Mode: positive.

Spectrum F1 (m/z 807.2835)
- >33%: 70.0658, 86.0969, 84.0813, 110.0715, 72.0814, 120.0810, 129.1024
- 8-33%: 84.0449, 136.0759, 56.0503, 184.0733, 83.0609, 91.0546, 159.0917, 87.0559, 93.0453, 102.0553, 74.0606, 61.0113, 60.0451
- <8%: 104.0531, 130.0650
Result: Small ions: 159.0917 C10H11N2+, 136.0759 C8H10NO+, 130.0650 C9H8N+, 120.0810 C8H10N+, 110.0715 C5H8N3+, 102.0553 C4H8NO2+, 93.0453 C5H5N2+, 91.0546 C7H7+, 87.0559 C3H7N2O+, 86.0969 C5H12N+, 84.0813 C5H10N+, 84.0449 C4H6NO+, 83.0609 C4H7N2+, 74.0606 C3H8NO+, 72.0814 C4H10N+, 70.0658 C4H8N+, 60.0451 C2H6NO+, 56.0503 C3H6N+. Formula: undetermined. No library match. Observed at 2.8 min.

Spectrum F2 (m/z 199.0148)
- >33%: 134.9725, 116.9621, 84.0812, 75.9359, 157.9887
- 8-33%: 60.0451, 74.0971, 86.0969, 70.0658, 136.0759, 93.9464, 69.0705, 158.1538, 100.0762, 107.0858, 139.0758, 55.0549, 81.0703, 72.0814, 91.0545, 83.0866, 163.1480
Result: Small ions: 91.0545 C7H7+, 55.0549 C4H7+. Formula: undetermined. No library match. Observed at 2.8 min.

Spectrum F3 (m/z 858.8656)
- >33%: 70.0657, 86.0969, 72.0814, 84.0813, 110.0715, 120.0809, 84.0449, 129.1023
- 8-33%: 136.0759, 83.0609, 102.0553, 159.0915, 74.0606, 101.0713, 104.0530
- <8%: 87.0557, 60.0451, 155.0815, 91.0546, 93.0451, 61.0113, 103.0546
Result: Small ions: 159.0915 C10H11N2+, 120.0809 C8H10N+, 110.0715 C5H8N3+, 103.0546 C8H7+, 102.0553 C4H8NO2+, 101.0713 C4H9N2O+, 93.0451 C5H5N2+, 91.0546 C7H7+, 87.0557 C3H7N2O+, 86.0969 C5H12N+, 84.0813 C5H10N+, 84.0449 C4H6NO+, 83.0609 C4H7N2+, 74.0606 C3H8NO+, 72.0814 C4H10N+, 70.0657 C4H8N+, 60.0451 C2H6NO+. Formula: undetermined. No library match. Observed at 2.6 min.

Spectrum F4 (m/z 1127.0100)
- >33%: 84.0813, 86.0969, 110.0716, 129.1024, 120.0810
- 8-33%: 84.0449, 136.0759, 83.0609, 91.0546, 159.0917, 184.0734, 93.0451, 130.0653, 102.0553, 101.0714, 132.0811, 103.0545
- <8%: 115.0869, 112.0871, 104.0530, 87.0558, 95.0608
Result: Small ions: 159.0917 C10H11N2+, 136.0759 C8H10NO+, 132.0811 C9H10N+, 130.0653 C9H8N+, 120.0810 C8H10N+, 115.0869 C5H11N2O+, 112.0871 C5H10N3+, 110.0716 C5H8N3+, 103.0545 C8H7+, 102.0553 C4H8NO2+, 101.0714 C4H9N2O+, 95.0608 C5H7N2+, 93.0451 C5H5N2+, 91.0546 C7H7+, 87.0558 C3H7N2O+, 86.0969 C5H12N+, 84.0813 C5H10N+, 84.0449 C4H6NO+, 83.0609 C4H7N2+. Formula: undetermined. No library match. Observed at 2.7 min.

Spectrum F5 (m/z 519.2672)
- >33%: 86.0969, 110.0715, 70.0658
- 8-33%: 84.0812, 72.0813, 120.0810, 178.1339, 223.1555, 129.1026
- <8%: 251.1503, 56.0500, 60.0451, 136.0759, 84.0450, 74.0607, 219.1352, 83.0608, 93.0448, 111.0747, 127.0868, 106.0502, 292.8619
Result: Small ions: 129.1026 C6H13N2O+, 120.0810 C8H10N+, 110.0715 C5H8N3+, 86.0969 C5H12N+, 84.0812 C5H10N+, 84.0450 C4H6NO+, 83.0608 C4H7N2+, 74.0607 C3H8NO+, 72.0813 C4H10N+, 70.0658 C4H8N+, 60.0451 C2H6NO+, 56.0500 C3H6N+. Formula: undetermined. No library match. Observed at 2.7 min.

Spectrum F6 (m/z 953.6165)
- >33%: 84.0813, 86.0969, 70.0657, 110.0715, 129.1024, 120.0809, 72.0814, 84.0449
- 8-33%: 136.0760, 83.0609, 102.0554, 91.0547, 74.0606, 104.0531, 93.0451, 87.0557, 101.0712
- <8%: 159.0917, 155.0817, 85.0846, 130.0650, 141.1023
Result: Small ions: 159.0917 C10H11N2+, 136.0760 C8H10NO+, 130.0650 C9H8N+, 120.0809 C8H10N+, 110.0715 C5H8N3+, 102.0554 C4H8NO2+, 101.0712 C4H9N2O+, 93.0451 C5H5N2+, 91.0547 C7H7+, 87.0557 C3H7N2O+, 86.0969 C5H12N+, 84.0813 C5H10N+, 84.0449 C4H6NO+, 83.0609 C4H7N2+, 74.0606 C3H8NO+, 72.0814 C4H10N+, 70.0657 C4H8N+. Formula: undetermined. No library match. Observed at 5.8 min.

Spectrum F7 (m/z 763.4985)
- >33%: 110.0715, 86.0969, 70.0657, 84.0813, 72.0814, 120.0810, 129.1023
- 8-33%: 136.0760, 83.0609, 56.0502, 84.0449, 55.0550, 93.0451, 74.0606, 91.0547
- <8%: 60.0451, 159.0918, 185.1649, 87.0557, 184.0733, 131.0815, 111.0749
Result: Small ions: 159.0918 C10H11N2+, 136.0760 C8H10NO+, 131.0815 C5H11N2O2+, 120.0810 C8H10N+, 110.0715 C5H8N3+, 93.0451 C5H5N2+, 91.0547 C7H7+, 87.0557 C3H7N2O+, 86.0969 C5H12N+, 84.0813 C5H10N+, 84.0449 C4H6NO+, 83.0609 C4H7N2+, 74.0606 C3H8NO+, 72.0814 C4H10N+, 70.0657 C4H8N+, 60.0451 C2H6NO+, 56.0502 C3H6N+, 55.0550 C4H7+. Formula: undetermined. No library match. Observed at 2.8 min.

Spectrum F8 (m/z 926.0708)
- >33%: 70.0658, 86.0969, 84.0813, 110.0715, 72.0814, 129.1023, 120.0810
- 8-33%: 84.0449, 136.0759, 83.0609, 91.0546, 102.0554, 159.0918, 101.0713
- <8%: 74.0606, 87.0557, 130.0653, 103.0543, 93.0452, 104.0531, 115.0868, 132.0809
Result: Small ions: 159.0918 C10H11N2+, 132.0809 C9H10N+, 130.0653 C9H8N+, 120.0810 C8H10N+, 115.0868 C5H11N2O+, 110.0715 C5H8N3+, 103.0543 C8H7+, 102.0554 C4H8NO2+, 101.0713 C4H9N2O+, 93.0452 C5H5N2+, 91.0546 C7H7+, 87.0557 C3H7N2O+, 86.0969 C5H12N+, 84.0813 C5H10N+, 84.0449 C4H6NO+, 83.0609 C4H7N2+, 74.0606 C3H8NO+, 72.0814 C4H10N+, 70.0658 C4H8N+. Formula: undetermined. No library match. Observed at 2.7 min.

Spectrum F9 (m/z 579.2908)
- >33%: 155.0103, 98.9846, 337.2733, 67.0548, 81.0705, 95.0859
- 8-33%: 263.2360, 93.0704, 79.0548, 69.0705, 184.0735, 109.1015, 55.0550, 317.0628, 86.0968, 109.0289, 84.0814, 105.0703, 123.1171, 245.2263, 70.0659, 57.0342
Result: Small ions: 123.1171 C9H15+, 109.1015 C8H13+, 109.0289 C6H5O2+, 105.0703 C8H9+, 95.0859 C7H11+, 93.0704 C7H9+, 86.0968 C5H12N+, 84.0814 C5H10N+, 81.0705 C6H9+, 79.0548 C6H7+, 70.0659 C4H8N+, 69.0705 C5H9+, 67.0548 C5H7+, 57.0342 C3H5O+, 55.0550 C4H7+. Formula: undetermined. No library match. Observed at 3.2 min.

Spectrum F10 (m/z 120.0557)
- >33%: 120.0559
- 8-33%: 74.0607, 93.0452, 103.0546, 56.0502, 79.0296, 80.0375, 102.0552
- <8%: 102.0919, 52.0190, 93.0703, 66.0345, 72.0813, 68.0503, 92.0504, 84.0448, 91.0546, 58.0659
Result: The ion is C6H6N3+. Possibly formed in the source. Observed at 5.1 min.

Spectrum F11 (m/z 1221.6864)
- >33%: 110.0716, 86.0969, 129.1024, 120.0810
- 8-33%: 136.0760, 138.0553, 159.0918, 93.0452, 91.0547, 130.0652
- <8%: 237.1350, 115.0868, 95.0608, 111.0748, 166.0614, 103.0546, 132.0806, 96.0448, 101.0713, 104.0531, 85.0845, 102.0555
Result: Small ions: 159.0918 C10H11N2+, 138.0553 C7H8NO2+, 136.0760 C8H10NO+, 132.0806 C9H10N+, 130.0652 C9H8N+, 120.0810 C8H10N+, 115.0868 C5H11N2O+, 110.0716 C5H8N3+, 103.0546 C8H7+, 101.0713 C4H9N2O+, 96.0448 C5H6NO+, 95.0608 C5H7N2+, 93.0452 C5H5N2+, 91.0547 C7H7+, 86.0969 C5H12N+. Formula: undetermined. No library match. Observed at 2.6 min.

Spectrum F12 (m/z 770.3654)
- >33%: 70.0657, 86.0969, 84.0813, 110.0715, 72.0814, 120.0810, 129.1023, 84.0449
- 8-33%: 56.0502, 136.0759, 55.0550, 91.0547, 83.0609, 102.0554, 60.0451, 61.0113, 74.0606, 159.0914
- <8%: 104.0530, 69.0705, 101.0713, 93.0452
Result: Small ions: 120.0810 C8H10N+, 110.0715 C5H8N3+, 102.0554 C4H8NO2+, 101.0713 C4H9N2O+, 93.0452 C5H5N2+, 91.0547 C7H7+, 86.0969 C5H12N+, 84.0813 C5H10N+, 84.0449 C4H6NO+, 83.0609 C4H7N2+, 74.0606 C3H8NO+, 72.0814 C4H10N+, 70.0657 C4H8N+, 69.0705 C5H9+, 60.0451 C2H6NO+, 56.0502 C3H6N+, 55.0550 C4H7+. Formula: undetermined. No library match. Observed at 2.7 min.

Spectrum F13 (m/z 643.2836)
- >33%: 283.0186 [C6H13NaO9P+]
- 8-33%: 643.2841 [C29H49NaO12P+ precursor], 91.0547 [C7H7+], 67.0549 [C5H7+], 79.0548 [C6H7+], 361.2737, 81.0704 [C6H9+], 93.0703 [C7H9+], 105.0703 [C8H9+]
- <8%: 95.0860 [C7H11+], 86.0969, 119.0858 [C9H11+], 184.0731, 70.0657, 203.0526 [C6H12NaO6+], 265.0084 [C6H11NaO8P+], 69.0704 [C5H9+], 84.0813, 55.0550, 117.0701, 129.0548, 57.0339
Result: C29H49NaO12P+; most likely C29H49O12P as [M+Na]+. No structure assigned. Observed at 2.9 min.

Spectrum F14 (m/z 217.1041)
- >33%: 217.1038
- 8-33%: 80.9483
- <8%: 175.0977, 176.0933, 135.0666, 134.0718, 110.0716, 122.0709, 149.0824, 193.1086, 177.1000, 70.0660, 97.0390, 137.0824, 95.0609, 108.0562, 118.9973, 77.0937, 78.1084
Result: Small ions: 122.0709 C6H8N3+. Formula: undetermined. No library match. Observed at 4.9 min.

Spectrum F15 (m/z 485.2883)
- >33%: 133.1013 [C10H13+], 91.0546 [C7H7+]
- 8-33%: 110.0715, 313.2749, 105.0704 [C8H9+]
- <8%: 86.0968, 70.0658, 149.0961 [C10H13O+], 57.0706 [C4H9+], 104.0625, 98.9845, 241.0749, 83.0612, 147.0807, 148.9973, 81.0703, 120.0807, 72.0814, 84.0812, 171.1014, 56.0504, 84.0449
Result: [M+H]+ of C29H40O6; best candidate, uncertain: CCCc1ccc(C2OC(C(O)CO)C3OC(c4ccc(CCC)cc4)OC(CCC)C3O2)cc1. Observed at 3.1 min.
Ranked candidates for C29H40O6 [M+H]+: CCCc1ccc(C2OC(C(O)CO)C3OC(c4ccc(CCC)cc4)OC(CCC)C3O2)cc1 62%; something else 38%

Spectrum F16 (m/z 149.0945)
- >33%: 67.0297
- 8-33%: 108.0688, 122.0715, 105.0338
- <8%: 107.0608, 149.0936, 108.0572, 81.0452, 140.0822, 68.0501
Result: Small ions: 122.0715 C6H8N3+, 107.0608 C6H7N2+. Formula: undetermined. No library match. Observed at 5.1 min.

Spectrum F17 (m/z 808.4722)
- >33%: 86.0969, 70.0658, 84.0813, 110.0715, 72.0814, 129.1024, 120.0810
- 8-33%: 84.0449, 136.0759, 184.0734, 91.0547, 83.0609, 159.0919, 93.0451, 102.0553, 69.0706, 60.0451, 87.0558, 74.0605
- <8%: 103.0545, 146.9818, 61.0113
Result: Small ions: 159.0919 C10H11N2+, 120.0810 C8H10N+, 110.0715 C5H8N3+, 103.0545 C8H7+, 102.0553 C4H8NO2+, 93.0451 C5H5N2+, 91.0547 C7H7+, 87.0558 C3H7N2O+, 86.0969 C5H12N+, 84.0813 C5H10N+, 84.0449 C4H6NO+, 83.0609 C4H7N2+, 74.0605 C3H8NO+, 72.0814 C4H10N+, 70.0658 C4H8N+, 69.0706 C5H9+, 60.0451 C2H6NO+. Formula: undetermined. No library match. Observed at 2.8 min.

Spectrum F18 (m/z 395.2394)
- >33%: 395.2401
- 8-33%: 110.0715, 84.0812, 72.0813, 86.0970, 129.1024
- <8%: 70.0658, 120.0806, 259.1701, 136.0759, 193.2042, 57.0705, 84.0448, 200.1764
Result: Small ions: 120.0806 C8H10N+, 110.0715 C5H8N3+, 86.0970 C5H12N+, 84.0812 C5H10N+, 84.0448 C4H6NO+, 72.0813 C4H10N+, 70.0658 C4H8N+, 57.0705 C4H9+. Tentative formulas, best first: C18H31N6O4+, score 0.21. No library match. Observed at 2.6 min.

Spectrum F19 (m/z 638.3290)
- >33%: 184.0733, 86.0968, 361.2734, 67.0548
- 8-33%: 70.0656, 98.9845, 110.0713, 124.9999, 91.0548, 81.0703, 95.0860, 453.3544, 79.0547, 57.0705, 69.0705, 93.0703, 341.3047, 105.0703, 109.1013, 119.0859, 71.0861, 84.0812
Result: Small ions: 119.0859 C9H11+, 110.0713 C5H8N3+, 109.1013 C8H13+, 105.0703 C8H9+, 95.0860 C7H11+, 93.0703 C7H9+, 91.0548 C7H7+, 86.0968 C5H12N+, 84.0812 C5H10N+, 81.0703 C6H9+, 79.0547 C6H7+, 71.0861 C5H11+, 70.0656 C4H8N+, 69.0705 C5H9+, 67.0548 C5H7+, 57.0705 C4H9+. Formula: undetermined. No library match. Observed at 3.1 min.

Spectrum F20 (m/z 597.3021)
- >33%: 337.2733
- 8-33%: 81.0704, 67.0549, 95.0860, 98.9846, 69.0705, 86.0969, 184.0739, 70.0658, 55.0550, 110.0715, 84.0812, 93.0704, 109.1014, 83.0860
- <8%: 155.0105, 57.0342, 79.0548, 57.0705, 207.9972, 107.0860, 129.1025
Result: Small ions: 110.0715 C5H8N3+, 109.1014 C8H13+, 107.0860 C8H11+, 95.0860 C7H11+, 93.0704 C7H9+, 86.0969 C5H12N+, 84.0812 C5H10N+, 83.0860 C6H11+, 81.0704 C6H9+, 79.0548 C6H7+, 70.0658 C4H8N+, 69.0705 C5H9+, 67.0549 C5H7+, 57.0705 C4H9+, 57.0342 C3H5O+, 55.0550 C4H7+. Formula: undetermined. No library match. Observed at 2.9 min.

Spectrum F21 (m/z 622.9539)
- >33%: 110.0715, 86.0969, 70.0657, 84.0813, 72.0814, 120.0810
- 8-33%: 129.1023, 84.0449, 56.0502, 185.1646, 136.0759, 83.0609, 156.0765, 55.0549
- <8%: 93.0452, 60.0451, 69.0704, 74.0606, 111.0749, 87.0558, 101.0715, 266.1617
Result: Small ions: 156.0765 C6H10N3O2+, 120.0810 C8H10N+, 110.0715 C5H8N3+, 101.0715 C4H9N2O+, 93.0452 C5H5N2+, 87.0558 C3H7N2O+, 86.0969 C5H12N+, 84.0813 C5H10N+, 84.0449 C4H6NO+, 83.0609 C4H7N2+, 74.0606 C3H8NO+, 72.0814 C4H10N+, 70.0657 C4H8N+, 69.0704 C5H9+, 60.0451 C2H6NO+, 56.0502 C3H6N+, 55.0549 C4H7+. Formula: undetermined. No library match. Observed at 2.6 min.

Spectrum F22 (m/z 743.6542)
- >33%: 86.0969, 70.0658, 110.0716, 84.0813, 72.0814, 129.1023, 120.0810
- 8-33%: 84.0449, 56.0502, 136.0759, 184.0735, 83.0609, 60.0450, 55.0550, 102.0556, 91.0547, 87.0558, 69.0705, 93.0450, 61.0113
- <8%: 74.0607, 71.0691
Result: Small ions: 136.0759 C8H10NO+, 120.0810 C8H10N+, 110.0716 C5H8N3+, 102.0556 C4H8NO2+, 93.0450 C5H5N2+, 91.0547 C7H7+, 87.0558 C3H7N2O+, 86.0969 C5H12N+, 84.0813 C5H10N+, 84.0449 C4H6NO+, 83.0609 C4H7N2+, 74.0607 C3H8NO+, 72.0814 C4H10N+, 70.0658 C4H8N+, 69.0705 C5H9+, 60.0450 C2H6NO+, 56.0502 C3H6N+, 55.0550 C4H7+. Formula: undetermined. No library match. Observed at 5.8 min.

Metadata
MS platform: Q Exactive Plus
Run type: blank
Method: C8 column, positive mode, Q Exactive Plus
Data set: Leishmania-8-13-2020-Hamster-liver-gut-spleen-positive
